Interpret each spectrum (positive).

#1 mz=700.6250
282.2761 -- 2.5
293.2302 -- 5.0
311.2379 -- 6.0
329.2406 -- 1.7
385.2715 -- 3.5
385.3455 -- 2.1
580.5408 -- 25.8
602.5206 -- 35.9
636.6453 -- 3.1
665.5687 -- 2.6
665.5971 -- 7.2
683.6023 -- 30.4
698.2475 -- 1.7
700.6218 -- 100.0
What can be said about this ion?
Tentative composition C43H83NNaO4+. Another ion of the same compound would help confirm this. Estimated probability 0.90. RT 9.0 min.
Fragment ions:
  m/z 700.6218 C43H83NNaO4+ precursor
  m/z 385.3455 C25H46NaO+
  m/z 311.2379 C22H31O+

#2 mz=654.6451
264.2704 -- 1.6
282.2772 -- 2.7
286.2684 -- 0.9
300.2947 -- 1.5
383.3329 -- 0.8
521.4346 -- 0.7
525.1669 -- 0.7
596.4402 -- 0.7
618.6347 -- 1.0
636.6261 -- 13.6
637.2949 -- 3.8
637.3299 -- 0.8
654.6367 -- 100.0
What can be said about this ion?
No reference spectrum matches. Candidate ion formulas, none certain: C41H84NO4+ (33% of fragment height). RT 8.6 min.

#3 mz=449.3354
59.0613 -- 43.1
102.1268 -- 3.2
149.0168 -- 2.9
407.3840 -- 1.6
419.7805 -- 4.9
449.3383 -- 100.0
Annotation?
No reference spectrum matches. No confident formula. Low-mass fragments fit 102.1268 C6H16N+, 59.0613 C2H7N2+. RT 7.2 min.

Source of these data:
Source: Mus musculus
Study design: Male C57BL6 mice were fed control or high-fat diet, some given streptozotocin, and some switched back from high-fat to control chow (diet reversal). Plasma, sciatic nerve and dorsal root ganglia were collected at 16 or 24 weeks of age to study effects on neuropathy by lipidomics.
Material: plasma
Strain: C57BL/6
Time: 24 weeks of age
Treatment: high-fat diet, diet reversed to control
Title: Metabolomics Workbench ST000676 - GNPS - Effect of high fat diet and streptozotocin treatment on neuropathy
